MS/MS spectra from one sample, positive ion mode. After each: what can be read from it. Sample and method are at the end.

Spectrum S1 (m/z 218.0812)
(90.055,3);(105.033,5) (C7H5O+ loss of C5H7NO2);(118.069,3);(131.045,3);(147.045,5) (C9H7O2+ loss of C3H5NO);(159.073,3);(160.074,3);(172.074,3);(173.083,18) (C11H11NO+•);(174.088,5);
(184.092,2);(200.071,5) (C12H10NO2+ loss of H2O);(202.106,3);(218.082,100) (C12H12NO3+ precursor)
ID: Ion C12H12NO3+, likely [M+H]+ of C12H11NO3; structure open. Likely class: Quinolines and derivatives. (p = 0.83). Retention time: 1.1 min.

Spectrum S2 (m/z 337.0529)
(105.033,10) (C7H5O+);(119.051,9);(120.082,6);(129.020,5);(134.043,5);(146.065,13);(147.043,77) (C9H7O2+ loss of C4H7NaO7);(156.079,7);(176.069,9);(188.073,13);
(211.065,5);(285.022,5) (C9H10NaO9+ loss of C4H4);(320.199,5);(337.055,100) (C13H14NaO9+ precursor)
ID: Ion formula probably C13H14NaO9+. This scan alone may not settle the call. (p = 0.72). Retention time: 1.1 min.
Chance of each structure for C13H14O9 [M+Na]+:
  Norbergenin, O=C1OC2C(OC(CO)C(O)C2O)c2c1cc(O)c(O)c2O 13%
  none of these 87%

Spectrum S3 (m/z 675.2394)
(118.064,6) (C8H8N+);(146.060,27) (C9H8NO+);(147.042,4);(159.091,6) (C10H11N2+);(163.038,50) (C9H7O3+);(188.071,88) (C11H10NO2+);(189.075,19);(205.097,100) (C11H13N2O2+);(206.100,8);(273.082,5) (C8H17O10+);
(325.090,22);(326.100,5);(349.141,7);(435.128,8) (C21H23O10+)
ID: Ion formula probably C32H39N2O14+. (p = 0.69). Retention time: 1.2 min.

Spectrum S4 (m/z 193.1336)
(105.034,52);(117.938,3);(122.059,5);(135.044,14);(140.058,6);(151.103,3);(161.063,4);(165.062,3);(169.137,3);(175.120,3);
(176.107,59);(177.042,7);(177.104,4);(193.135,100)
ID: Losses from the precursor: NH3 to 176.107. Formula candidates: C11H17N2O+ 0.91. Top candidate: [M+H]+ of C11H16N2O. Assuming C11H17N2O+: main product ions: 176.107 C11H14NO+, 105.034 C7H5O+. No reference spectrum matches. Retention time: 1.2 min.

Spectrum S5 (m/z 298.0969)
(77.037,3);(86.098,3);(105.033,83) (C7H5O+ loss of C4H11N5O2S);(106.036,5);(116.068,6);(123.045,3);(136.062,100) (C5H6N5+ protonated adenine);(137.063,6);(145.032,3);(147.046,5);
(175.040,6);(185.131,3);(231.101,7);(298.098,12) (C11H16N5O3S+ precursor)
ID: [M+H]+ of C11H15N5O3S, probably 5'-methylthioadenosine, CSCC1OC(n2cnc3c(N)ncnc32)C(O)C1O. (p = 0.76). Retention time: 1.4 min.
Chance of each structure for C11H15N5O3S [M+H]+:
  5'-methylthioadenosine, CSCC1OC(n2cnc3c(N)ncnc32)C(O)C1O 76%
  none of these 24%

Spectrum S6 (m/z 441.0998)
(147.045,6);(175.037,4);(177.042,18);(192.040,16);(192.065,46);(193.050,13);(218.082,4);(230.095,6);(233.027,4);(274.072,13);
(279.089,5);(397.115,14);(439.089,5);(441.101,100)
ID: Composition C17H22NaO12+; not identified further. This scan alone may not settle the call. Retention time: 1.4 min.

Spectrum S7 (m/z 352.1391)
(144.080,7) (C10H10N+);(146.063,3);(147.044,4) (C9H7O2+);(160.075,3);(173.086,3);(177.042,35) (C9H7NO3+•);(190.086,45) (C11H12NO2+ loss of C6H10O5);(191.090,7);(192.066,100) (C10H10NO3+ loss of C7H12O4);(193.054,12);
(236.062,2);(243.095,2);(336.115,4);(352.141,85) (C17H22NO7+ precursor)
ID: Ion formula probably C17H22NO7+. This scan alone may not settle the call. (p = 0.82). Retention time: 1.4 min.

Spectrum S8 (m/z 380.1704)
(147.045,10) (C9H7O2+);(148.048,2);(169.025,4);(174.092,10) (C11H12NO+);(200.109,4);(216.088,3);(218.081,5) (C12H12NO3+ loss of C7H14O4);(218.118,34) (C13H16NO2+ loss of C6H10O5);(219.119,7);(228.102,4) (C14H14NO2+ loss of C5H12O5);
(233.026,23);(336.145,4) (C17H22NO6+ loss of C2H4O);(378.250,3);(380.172,100) (C19H26NO7+ precursor)
ID: Ion C19H26NO7+, likely [M+H]+ of C19H25NO7; structure open. (p = 0.73). Retention time: 1.5 min.

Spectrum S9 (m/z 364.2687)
(119.084,13);(129.102,8);(133.099,9);(145.048,11);(187.111,8);(202.086,8);(292.226,13) (C18H30NO2+ loss of H8O4);(310.236,19) (C18H32NO3+ loss of 3 H2O);(326.231,12);(344.244,32);
(345.247,13);(346.258,78) (C18H36NO5+ loss of H2O);(347.265,16);(364.269,100) (C18H38NO6+ precursor)
ID: Ion C18H38NO6+, likely [M+H]+ of C18H37NO6; structure open. This scan alone may not settle the call. (p = 0.92). Retention time: 1.7 min.
Chance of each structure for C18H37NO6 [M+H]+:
  OCCCC(O)CCCCCCCCC(O)C1NC(CO)C(O)C1O 10%
  OCCCC(O)C(O)CCCCCCCCC1NC(CO)C(O)C1O 4%
  OCCCCC(O)CCCCCCCC(O)C1NC(CO)C(O)C1O (in silico) 4%
  none of these 82%

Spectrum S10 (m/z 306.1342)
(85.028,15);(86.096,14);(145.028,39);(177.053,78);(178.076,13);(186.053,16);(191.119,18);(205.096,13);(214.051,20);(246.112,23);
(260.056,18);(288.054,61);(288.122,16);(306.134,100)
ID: Ion formula probably C16H20NO5+. Retention time: 1.7 min.

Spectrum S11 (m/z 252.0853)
(88.039,20) (C3H6NO2+ loss of C9H8O3);(91.054,57) (C7H7+ benzyl/tropylium);(104.036,10);(105.038,6);(106.062,5);(107.050,13) (C7H7O+ loss of C5H7NO4);(116.032,6);(120.080,11) (C8H10N+ loss of C4H4O5);(134.045,100) (C4H8NO4+ (piece *NC(CC(=O)O)C(=O)O));(135.047,4);
(192.066,5) (C10H10NO3+ (piece *C(NC(=O)Cc1ccccc1)C(=O)O));(195.067,5);(234.074,14);(252.083,12)
ID: [M+H]+ of C12H13NO5, probably Phenylacetylaspartic acid, O=C(O)CC(NC(=O)Cc1ccccc1)C(=O)O. Likely class: Carboxylic acids and derivatives. (p = 0.86). Retention time: 1.7 min.
Chance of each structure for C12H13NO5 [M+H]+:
  Phenylacetylaspartic acid, O=C(O)CC(NC(=O)Cc1ccccc1)C(=O)O 86%
  none of these 14%

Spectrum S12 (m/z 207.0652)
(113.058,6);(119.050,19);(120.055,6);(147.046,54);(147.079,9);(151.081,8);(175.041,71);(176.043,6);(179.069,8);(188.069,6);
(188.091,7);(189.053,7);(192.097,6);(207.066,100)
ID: Composition C11H11O4+; not identified further. Retention time: 1.7 min.

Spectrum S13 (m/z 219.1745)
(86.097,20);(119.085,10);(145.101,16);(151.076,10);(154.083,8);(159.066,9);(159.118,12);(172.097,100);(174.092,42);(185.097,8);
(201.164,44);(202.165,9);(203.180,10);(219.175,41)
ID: Losses from the precursor: H2O to 201.164. Fragments with one fitting formula: 145.101 C11H13+, 119.085 C9H11+. Formula: undetermined. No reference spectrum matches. Retention time: 1.7 min.

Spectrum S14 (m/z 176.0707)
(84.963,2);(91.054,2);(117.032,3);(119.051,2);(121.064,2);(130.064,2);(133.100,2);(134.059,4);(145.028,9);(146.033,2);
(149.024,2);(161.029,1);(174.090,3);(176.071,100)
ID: Ion C10H10NO2+, likely [M+H]+ of C10H9NO2; structure open. Retention time: 1.7 min.

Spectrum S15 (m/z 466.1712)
(174.091,10) (C11H12NO+);(176.071,12) (C10H10NO2+);(200.107,10) (C13H14NO+);(207.054,5) (C10H9NO4+•);(218.118,26) (C13H16NO2+);(219.119,5);(222.077,7);(228.100,6) (C11H16O5+•);(289.053,10);(380.171,30) (C19H26NO7+ loss of C3H2O3);
(381.173,7);(422.181,16) (C21H28NO8+ loss of CO2);(448.163,4);(466.171,100) (C22H28NO10+ precursor)
ID: Ion formula probably C22H28NO10+. (p = 0.53). Retention time: 1.8 min.

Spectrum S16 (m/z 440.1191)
(177.042,24) (C9H7NO3+•);(178.045,3);(192.065,100) (C10H10NO3+);(193.069,11)
ID: Ion C19H22NO11+, likely [M+H]+ of C19H21NO11; structure open. Likely class: Organooxygen compounds. (p = 0.84). Retention time: 1.8 min.

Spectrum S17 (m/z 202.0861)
(115.056,3);(130.064,2);(131.047,2);(133.103,2);(143.075,3);(144.081,46) (C10H10N+ loss of C2H2O2);(145.087,5);(146.096,3) (C10H12N+ loss of C2O2);(159.118,2);(172.075,42) (C11H10NO+ loss of CH2O);
(173.079,4);(186.056,2);(187.062,2);(202.087,100) (C12H12NO2+ precursor)
ID: Ion formula probably C12H12NO2+. This scan alone may not settle the call. (p = 0.84). Retention time: 1.8 min.

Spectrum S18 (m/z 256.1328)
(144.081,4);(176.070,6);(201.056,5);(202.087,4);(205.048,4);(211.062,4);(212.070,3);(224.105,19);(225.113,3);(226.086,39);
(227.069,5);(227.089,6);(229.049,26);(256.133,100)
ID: Composition C16H18NO2+; not identified further. Retention time: 1.8 min.

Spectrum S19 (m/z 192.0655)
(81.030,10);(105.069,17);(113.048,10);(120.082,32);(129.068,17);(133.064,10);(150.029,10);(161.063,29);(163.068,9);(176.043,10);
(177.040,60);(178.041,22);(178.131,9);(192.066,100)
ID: Composition C10H10NO3+; not identified further. This scan alone may not settle the call. Much of the strong signal is not assigned to this ion. Retention time: 1.8 min.

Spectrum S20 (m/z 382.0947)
(151.076,7);(175.113,4) (C12H15O+);(185.096,13) (C13H13O+ loss of C4H7NO6S);(191.033,16) (C10H7O4+ loss of C7H13NO3S);(192.999,3);(203.035,7);(203.108,11);(219.065,100) (C12H11O4+ loss of C5H9NO3S);(220.071,15);(261.077,52) (C14H13O5+ loss of C3H7NO2S);
(262.077,4);(313.142,3);(364.089,4);(382.099,13) (C17H20NO7S+ precursor)
ID: Ion formula probably C17H20NO7S+. (p = 0.78). Retention time: 1.9 min.

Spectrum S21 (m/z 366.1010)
(98.976,8) (H3O4S+);(145.029,29) (C9H5O2+);(146.060,9) (C9H8NO+);(147.045,30) (C9H7O2+);(175.038,51);(176.043,13);(177.055,100) (C10H9O3+ loss of C7H11NO3S);(203.070,26) (C12H11O3+ loss of C5H9NO3S);(207.065,10) (C11H11O4+ loss of C6H9NO2S);(245.082,38);
(246.093,10);(259.094,9);(364.100,12);(364.268,18)
ID: Ion formula probably C17H20NO6S+. This scan alone may not settle the call. (p = 0.81). Retention time: 1.9 min.

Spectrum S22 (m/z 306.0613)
(173.047,8);(186.055,25) (C11H8NO2+ loss of C3H4O5);(201.042,10);(214.049,75) (C12H8NO3+ loss of C2H4O4);(216.064,14);(242.045,41) (C13H8NO4+ loss of CH2O2 + H2O);(244.059,13) (C13H10NO4+ loss of CH2O3);(245.066,7);(259.099,6);(260.052,15);
(262.076,7);(288.052,100);(289.051,9);(306.062,18) (C14H12NO7+ precursor)
ID: Composition C14H12NO7+; not identified further. This scan alone may not settle the call. (p = 0.92). Retention time: 1.9 min.

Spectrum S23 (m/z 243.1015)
(115.054,15) (C9H7+ loss of C6H8O3);(129.071,11);(131.049,56) (C9H7O+ loss of C6H8O2);(159.046,22);(171.042,10);(173.058,19);(175.040,13) (C10H7O3+ loss of C5H8);(187.041,21);(189.055,98) (C11H9O3+ loss of C4H6);(190.058,11);
(201.056,27) (C12H9O3+ loss of C3H6);(203.071,11) (C12H11O3+ loss of C3H4);(213.052,14);(243.102,100) (C15H15O3+ precursor)
ID: Composition C15H15O3+; not identified further. This scan alone may not settle the call. (p = 0.98). Retention time: 1.9 min.
Chance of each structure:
  Auraptenol, C=C(C)C(O)Cc1c(OC)ccc2ccc(=O)oc12 as [M+H-H2O]+ 19%
  Meranzin, COc1ccc2ccc(=O)oc2c1CC(O)C(C)(C)O as [M+H-2H2O]+ 5%
  none of these 76%

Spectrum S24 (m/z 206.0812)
(91.056,9);(118.062,13);(119.046,11);(120.080,100) (C8H10N+ loss of C3H2O3);(121.082,7);(122.098,7);(134.036,5);(146.060,16) (C9H8NO+ loss of C2H4O2);(147.044,11) (C9H7O2+ loss of C2H5NO);(175.038,23) (C10H7O3+ loss of CH5N);
(188.073,35);(189.074,10);(194.080,8);(206.081,38) (C11H12NO3+ precursor)
ID: Composition C11H12NO3+; not identified further. This scan alone may not settle the call. (p = 0.97). Retention time: 2.0 min.

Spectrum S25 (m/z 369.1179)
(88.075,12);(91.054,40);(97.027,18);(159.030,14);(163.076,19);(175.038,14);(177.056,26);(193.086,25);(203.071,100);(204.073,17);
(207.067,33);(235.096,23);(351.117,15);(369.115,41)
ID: Composition C17H21O9+; not identified further. This scan alone may not settle the call. Retention time: 2.0 min.

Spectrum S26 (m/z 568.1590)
(76.021,8) (C2H6NS+);(162.022,13) (C5H8NO3S+);(179.048,50);(191.036,14);(203.036,8);(219.065,100) (C12H11O4+);(219.174,11) (C15H23O+);(220.069,17);(233.059,15);(261.077,15) (C14H13O5+);
(308.091,53);(309.093,9);(439.119,22);(568.163,40) (C24H30N3O11S+ precursor)
ID: Ion C24H30N3O11S+, likely [M+H]+ of C24H29N3O11S; structure open. Likely class: Carboxylic acids and derivatives. (p = 0.82). Retention time: 2.0 min.
Chance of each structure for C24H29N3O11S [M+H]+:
  COc1cc2oc(=O)ccc2cc1C(SCC(NC(=O)CCC(N)C(=O)O)C(=O)NCC(=O)O)C(O)C(C)=O 10%
  CC1(C)Oc2cc(O)c3ccc(=O)oc3c2C(SCC(NC(=O)CCC(N)C(=O)O)C(=O)NCC(=O)O)C1O (in silico) 9%
  CC1(C)Oc2c(O)cc3ccc(=O)oc3c2C(SCC(NC(=O)CCC(N)C(=O)O)C(=O)NCC(=O)O)C1O (in silico) 3%
  none of these 78%

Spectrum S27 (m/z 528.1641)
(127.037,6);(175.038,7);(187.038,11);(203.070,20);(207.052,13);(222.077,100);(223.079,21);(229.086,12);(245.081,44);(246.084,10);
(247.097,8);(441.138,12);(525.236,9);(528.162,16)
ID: Formula candidates: C22H30N3O10S+ 0.12. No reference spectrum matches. Retention time: 2.0 min.

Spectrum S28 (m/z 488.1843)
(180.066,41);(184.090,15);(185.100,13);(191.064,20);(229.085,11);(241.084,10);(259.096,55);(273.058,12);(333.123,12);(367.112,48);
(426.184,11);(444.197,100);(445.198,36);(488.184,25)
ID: Formula candidates: C24H30N3O6S+ 0.48. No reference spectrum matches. Retention time: 2.0 min.

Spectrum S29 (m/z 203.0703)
(95.086,2);(105.071,3);(115.053,3);(127.032,4);(128.060,4);(131.088,2);(147.043,10);(147.083,2);(147.117,5);(161.046,2);
(175.039,39) (C10H7O3+ loss of C2H4);(176.041,4);(192.037,2);(203.070,100) (C12H11O3+ precursor)
ID: Ion C12H11O3+, likely [M+H]+ of C12H10O3; structure open. This scan alone may not settle the call. (p = 0.70). Retention time: 2.1 min.

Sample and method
Organism or sample type: Citrus sinensis
Instrument: maXis 4G
Preparation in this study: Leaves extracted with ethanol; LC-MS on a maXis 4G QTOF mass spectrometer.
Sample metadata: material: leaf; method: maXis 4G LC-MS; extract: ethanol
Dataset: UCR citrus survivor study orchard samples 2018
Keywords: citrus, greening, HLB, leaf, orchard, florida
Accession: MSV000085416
